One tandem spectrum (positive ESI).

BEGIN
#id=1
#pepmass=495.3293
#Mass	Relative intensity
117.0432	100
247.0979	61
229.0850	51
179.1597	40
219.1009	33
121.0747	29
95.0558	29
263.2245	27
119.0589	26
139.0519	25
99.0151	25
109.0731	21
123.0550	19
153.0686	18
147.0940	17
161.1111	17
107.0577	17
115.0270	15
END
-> Fragments with one fitting formula: 123.0550 C6H7N2O+. RT 305 s.

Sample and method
Organism: Moorena bouillonii
Instrument: impact HD
Study design: Crude extracts of field-collected -cultured Moorena bouillonii and related Lyngbya cyanobacteria from many tropical sites were profiled by LC-MS/MS for molecular networking. Samples include QC and analysis blanks; sites include shrimp-associated and non-associated collections.
Material: cyanobacterial biomass
Latitude and longitude as deposited: 13.45 N, 144.66 E
Setting: Guam
Shrimp association: nonshrimp
Extract: dichloromethane-methanol (2:1)
Dataset: Moorena bouillonii extracts
Keywords: Cyanobacterium, Moorena bouillonii
Repository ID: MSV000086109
